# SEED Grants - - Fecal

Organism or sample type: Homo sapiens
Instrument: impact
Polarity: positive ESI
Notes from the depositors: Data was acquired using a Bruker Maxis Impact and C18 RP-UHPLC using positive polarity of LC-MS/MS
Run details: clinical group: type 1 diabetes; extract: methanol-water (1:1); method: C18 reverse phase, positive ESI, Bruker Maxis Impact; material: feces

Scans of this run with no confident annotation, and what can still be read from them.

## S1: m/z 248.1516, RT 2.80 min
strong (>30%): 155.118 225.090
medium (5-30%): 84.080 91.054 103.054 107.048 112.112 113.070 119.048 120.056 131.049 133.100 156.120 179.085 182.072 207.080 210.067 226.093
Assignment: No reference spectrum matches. Formula: undetermined. Small ions: 112.112 C7H14N+, 84.080 C5H10N+.

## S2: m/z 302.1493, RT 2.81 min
strong (>30%): 132.080 [C9H10N+] 159.091 [C10H11N2+]
medium (5-30%): 114.055 [C5H8NO2+] 116.070 [C5H10NO2+] 130.064 [C9H8N+] 142.064 [C10H8N+] 143.094 144.080 [C10H10N+] 160.094 170.060 [C11H8NO+] 202.107 216.123
weak (<5%): 125.069 145.049 160.076 [C10H10NO+] 245.149 285.124 287.016
Assignment: Likely trp-pro, NC(Cc1c[nH]c2ccccc12)C(=O)N1CCCC1C(=O)O or a close isomer (C16H19N3O3, [M+H]+).
Ranked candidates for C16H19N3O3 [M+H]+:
  trp-pro, NC(Cc1c[nH]c2ccccc12)C(=O)N1CCCC1C(=O)O, p=0.82
  other, p=0.18

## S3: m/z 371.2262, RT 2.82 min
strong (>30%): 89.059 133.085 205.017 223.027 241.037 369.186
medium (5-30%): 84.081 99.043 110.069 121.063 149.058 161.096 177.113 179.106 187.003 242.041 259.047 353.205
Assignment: Best ion formula, uncertain: C16H35O9+. Much of the strong signal is not assigned to this ion.

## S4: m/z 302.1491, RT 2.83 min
strong (>30%): 132.080 [C9H10N+] 159.091 [C10H11N2+]
medium (5-30%): 99.042 102.091 [C5H12NO+] 115.038 [C5H7O3+] 116.069 [C5H10NO2+] 123.117 [C9H15+] 130.065 [C9H8N+] 142.065 [C10H8N+] 143.094 144.080 [C10H10N+] 145.049 159.067 160.095 170.060 [C11H8NO+] 202.106 216.123 245.149
Assignment: Likely trp-pro, NC(Cc1c[nH]c2ccccc12)C(=O)N1CCCC1C(=O)O or a close isomer (C16H19N3O3, [M+H]+). Likely class: Carboxylic acids and derivatives.
Ranked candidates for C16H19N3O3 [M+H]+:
  trp-pro, NC(Cc1c[nH]c2ccccc12)C(=O)N1CCCC1C(=O)O, p=0.77
  other, p=0.23

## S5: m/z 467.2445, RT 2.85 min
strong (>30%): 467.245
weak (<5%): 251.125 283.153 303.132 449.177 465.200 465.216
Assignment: Composition C19H40NaO11+; not identified further. This ion alone may not settle the call.

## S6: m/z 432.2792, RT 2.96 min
strong (>30%): 89.059 [C4H9O2+ from *CCOCCO] 133.085 [C6H13O3+ from *CCOCCOCCO] 177.112 [C8H17O4+ from *CCOCCOCCOCCO]
medium (5-30%): 134.089 221.139 [C10H21O5+ from *CCOCCOCCOCCOCCO] 415.252 [C18H39O10+]
weak (<5%): 87.043 90.062 131.070 178.116 231.054 239.150 249.066 283.175 327.202 371.227 416.257
Assignment: [M+NH4]+ of C18H38O10, probably Nonaethylene glycol, OCCOCCOCCOCCOCCOCCOCCOCCOCCO.
Ranked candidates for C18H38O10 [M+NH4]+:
  Nonaethylene glycol, OCCOCCOCCOCCOCCOCCOCCOCCOCCO, p=0.87
  other, p=0.13

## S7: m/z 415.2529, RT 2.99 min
strong (>30%): 123.044 [C7H7O2+] 236.128 253.154
medium (5-30%): 89.059 [C4H9O2+ from *CCOCCO] 165.055 [C9H9O3+] 167.070 [C9H11O3+] 202.106 231.053 233.076 237.131 239.090 249.065 254.156 259.088 413.217
weak (<5%): 137.060 213.043 239.124
Assignment: [M+H]+ of C18H38O10, probably Nonaethylene glycol, OCCOCCOCCOCCOCCOCCOCCOCCOCCO. A better scan would help confirm this.
Ranked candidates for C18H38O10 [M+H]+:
  Nonaethylene glycol, OCCOCCOCCOCCOCCOCCOCCOCCOCCO, p=0.83
  other, p=0.17

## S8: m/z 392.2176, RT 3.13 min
strong (>30%): 98.096 [C6H12N+] 171.149 [C9H19N2O+] 199.144 [C10H19N2O2+]
medium (5-30%): 86.096 [C5H12N+] 88.076 [C4H10NO+] 99.099 120.081 [C8H10N+] 142.123 [C8H16NO+] 155.118 [C8H15N2O+] 166.087 [C9H12NO2+] 180.101 [C10H14NO2+] 181.133 [C10H17N2O+] 200.147 227.141
weak (<5%): 86.060 [C4H8NO+] 132.082 172.152 219.100
Assignment: Best ion formula, uncertain: C20H30N3O5+.

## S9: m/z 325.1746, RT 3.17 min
strong (>30%): 136.075 [C8H10NO+] 164.071 [C9H10NO2+]
medium (5-30%): 124.076 [C7H10NO+] 165.074 182.081 [C9H12NO3+] 323.146
weak (<5%): 96.080 126.092 137.078 207.149 305.137 307.201
Assignment: Best ion formula, uncertain: C16H25N2O5+. This spectrum alone may not be enough to confirm it.

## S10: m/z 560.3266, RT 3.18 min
strong (>30%): 133.086 [C6H13O3+] 403.096
medium (5-30%): 87.043 [C4H7O2+] 89.060 [C4H9O2+] 99.044 [C5H7O2+] 111.043 [C6H7O2+] 138.092 [C8H12NO+] 155.070 [C8H11O3+] 162.055 [C9H8NO2+] 177.112 [C8H17O4+] 181.051 [C9H9O4+] 182.080 [C9H12NO3+] 206.118 [C12H16NO2+] 291.123 [C16H19O5+] 337.106 404.098 425.240 543.300 [C24H47O13+]
Assignment: Best ion formula, uncertain: C24H50NO13+. A better scan would help confirm this.

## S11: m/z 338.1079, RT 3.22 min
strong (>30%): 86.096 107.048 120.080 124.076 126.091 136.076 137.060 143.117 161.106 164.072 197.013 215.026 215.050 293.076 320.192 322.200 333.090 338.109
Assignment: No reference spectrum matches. Candidate ion formulas, none certain: C19H17ClN3O+ (85% of fragment height). Small ions: 86.096 C5H12N+. Often a marker: 86.096 (leucine or isoleucine immonium); isomers are possible.

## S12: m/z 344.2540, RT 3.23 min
strong (>30%): 86.096 [C5H12N+] 105.034 [C7H5O+] 163.075 [C10H11O2+] 199.181 [C11H23N2O+]
medium (5-30%): 72.081 [C4H10N+] 85.028 [C4H5O2+] 119.085 [C9H11+] 137.060 [C8H9O2+] 137.096 [C9H13O+] 164.076 181.050 [C9H9O4+] 185.166 [C10H21N2O+] 231.170 [C11H23N2O3+] 247.084 312.110 330.120 342.178 342.224
Assignment: Likely formula C17H33N3O4 ([M+H]+, ion C17H34N3O4+). A better scan would help confirm this.

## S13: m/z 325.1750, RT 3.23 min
strong (>30%): 83.086 [C6H11+] 126.091 [C7H12NO+] 136.076 [C8H10NO+] 137.060 [C8H9O2+] 164.070 [C9H10NO2+] 182.081 [C9H12NO3+] 305.135 323.148
medium (5-30%): 145.049 [C6H9O4+] 165.056 [C9H9O3+] 202.108 [C9H16NO4+] 237.090 247.084 265.144 [C15H21O4+] 279.077 293.077 302.078 306.206
Assignment: Best ion formula, uncertain: C16H25N2O5+. This spectrum alone may not be enough to confirm it.

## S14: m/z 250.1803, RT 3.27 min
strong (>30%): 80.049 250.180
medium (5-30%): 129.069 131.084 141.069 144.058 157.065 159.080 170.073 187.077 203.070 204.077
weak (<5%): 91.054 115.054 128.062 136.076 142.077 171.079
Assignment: Composition C15H24NO2+; not identified further.

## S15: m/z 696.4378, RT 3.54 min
strong (>30%): 89.059 [C4H9O2+] 133.086 [C6H13O3+] 177.113 [C8H17O4+]
medium (5-30%): 87.044 [C4H7O2+] 131.071 [C6H11O3+] 134.089 175.097 [C8H15O4+] 178.115 180.103 [C10H14NO2+] 221.139 [C10H21O5+] 263.081 415.165 489.183 511.221 [C18H39O16+] 679.412 [C30H63O16+] 680.416 696.438 [C30H66NO16+ precursor]
weak (<5%): 513.237
Assignment: Likely HO-PEG15-OH, OCCOCCOCCOCCOCCOCCOCCOCCOCCOCCOCCOCCOCCOCCOCCO or a close isomer (C30H62O16, [M+NH4]+). Likely class: Organooxygen compounds.
Ranked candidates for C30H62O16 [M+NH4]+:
  HO-PEG15-OH, OCCOCCOCCOCCOCCOCCOCCOCCOCCOCCOCCOCCOCCOCCOCCO, p=0.43
  other, p=0.57

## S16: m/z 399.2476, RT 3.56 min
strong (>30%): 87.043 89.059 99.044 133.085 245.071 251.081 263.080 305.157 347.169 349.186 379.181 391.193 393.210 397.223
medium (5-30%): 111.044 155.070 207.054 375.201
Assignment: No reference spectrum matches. Formula: undetermined. Small ions: 89.059 C4H9O2+, 87.043 C4H7O2+. Often a marker: 89.059 (polyethylene glycol unit); isomers are possible.

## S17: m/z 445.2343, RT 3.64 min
strong (>30%): 137.060 [C8H9O2+] 250.145 [C14H20NO3+] 267.171
medium (5-30%): 72.081 [C4H10N+] 138.063 179.071 [C10H11O3+] 251.148 268.175 445.233 [C24H33N2O6+ precursor]
Assignment: [M+H]+ of C24H32N2O6; best candidate, uncertain: JBIR-94, COc1cc(CCC(=O)NCCCCNC(=O)CCc2ccc(O)c(OC)c2)ccc1O.
Ranked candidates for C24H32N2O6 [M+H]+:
  JBIR-94, COc1cc(CCC(=O)NCCCCNC(=O)CCc2ccc(O)c(OC)c2)ccc1O, p=0.69
  other, p=0.31

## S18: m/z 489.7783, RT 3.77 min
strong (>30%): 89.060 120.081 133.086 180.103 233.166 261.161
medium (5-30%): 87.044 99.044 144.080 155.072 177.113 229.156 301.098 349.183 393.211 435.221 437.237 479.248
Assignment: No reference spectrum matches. Formula: undetermined. Small ions: 89.060 C4H9O2+, 87.044 C4H7O2+. Often a marker: 89.060 (polyethylene glycol unit); isomers are possible.

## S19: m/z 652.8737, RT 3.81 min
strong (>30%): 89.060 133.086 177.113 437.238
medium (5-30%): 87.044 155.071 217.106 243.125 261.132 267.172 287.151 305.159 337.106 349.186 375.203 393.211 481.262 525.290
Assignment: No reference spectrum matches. Formula: undetermined. Small ions: 89.060 C4H9O2+, 87.044 C4H7O2+. Often a marker: 89.060 (polyethylene glycol unit); isomers are possible.

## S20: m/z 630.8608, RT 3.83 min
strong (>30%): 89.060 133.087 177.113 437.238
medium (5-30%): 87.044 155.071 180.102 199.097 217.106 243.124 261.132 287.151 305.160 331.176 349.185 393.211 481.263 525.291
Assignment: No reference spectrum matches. Formula: undetermined. Small ions: 89.060 C4H9O2+, 87.044 C4H7O2+. Often a marker: 89.060 (polyethylene glycol unit); isomers are possible.

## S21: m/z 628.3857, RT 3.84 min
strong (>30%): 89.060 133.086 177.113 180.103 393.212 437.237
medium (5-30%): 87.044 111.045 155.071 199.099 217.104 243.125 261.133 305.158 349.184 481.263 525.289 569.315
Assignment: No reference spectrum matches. Candidate ion formulas, none certain: C36H54NO8+ (100% of fragment height). Neutral losses: C3H9N to 569.315. Small ions: 89.060 C4H9O2+, 87.044 C4H7O2+. Often a marker: 89.060 (polyethylene glycol unit); isomers are possible.

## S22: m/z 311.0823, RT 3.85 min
strong (>30%): 108.045 [C6H6NO+] 156.012 [C6H6NO2S+ from *S(=O)(=O)c1ccc(N)cc1] 156.078 [C6H10N3O2+ from *Nc1cc(OC)nc(OC)n1]
medium (5-30%): 92.050 [C6H6N+ from *c1ccc(N)cc1] 154.062 [C6H8N3O2+ from *Nc1cc(OC)nc(OC)n1] 155.069 [C8H11O3+] 157.081 173.059 218.024 230.081 245.105 [C12H13N4O2+] 311.083 [C12H15N4O4S+ precursor]
weak (<5%): 109.048 110.060 125.059 127.051 [C5H7N2O2+] 141.054 [C7H9O3+] 157.016
Assignment: [M+H]+ of C12H14N4O4S, probably Sulfadimethoxine, COc1cc(NS(=O)(=O)c2ccc(N)cc2)nc(OC)n1. Likely class: Benzene and substituted derivatives.
Ranked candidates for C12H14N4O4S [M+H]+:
  Sulfadimethoxine, COc1cc(NS(=O)(=O)c2ccc(N)cc2)nc(OC)n1, p=0.79
  sulphamoprine, COc1cc(OC)nc(NS(=O)(=O)c2ccc(N)cc2)n1, p=0.09
  Sulfadoxine, COc1ncnc(NS(=O)(=O)c2ccc(N)cc2)c1OC, p=0.05
  other, p=0.07

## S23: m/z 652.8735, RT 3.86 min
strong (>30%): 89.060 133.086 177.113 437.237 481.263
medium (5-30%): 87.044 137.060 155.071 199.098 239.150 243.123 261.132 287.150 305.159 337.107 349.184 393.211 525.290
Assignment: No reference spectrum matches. Formula: undetermined. Small ions: 89.060 C4H9O2+, 87.044 C4H7O2+. Often a marker: 89.060 (polyethylene glycol unit); isomers are possible.

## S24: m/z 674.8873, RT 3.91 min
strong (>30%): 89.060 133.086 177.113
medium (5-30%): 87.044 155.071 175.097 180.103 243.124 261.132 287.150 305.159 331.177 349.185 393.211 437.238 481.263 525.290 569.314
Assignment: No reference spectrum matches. Formula: undetermined. Small ions: 89.060 C4H9O2+, 87.044 C4H7O2+. Often a marker: 89.060 (polyethylene glycol unit); isomers are possible.

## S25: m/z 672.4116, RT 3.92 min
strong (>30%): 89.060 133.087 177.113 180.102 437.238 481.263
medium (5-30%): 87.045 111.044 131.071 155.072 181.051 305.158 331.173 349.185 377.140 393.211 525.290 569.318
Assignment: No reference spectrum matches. Candidate ion formulas, none certain: C38H58NO9+ (96% of fragment height). Small ions: 89.060 C4H9O2+, 87.045 C4H7O2+. Often a marker: 89.060 (polyethylene glycol unit); isomers are possible.
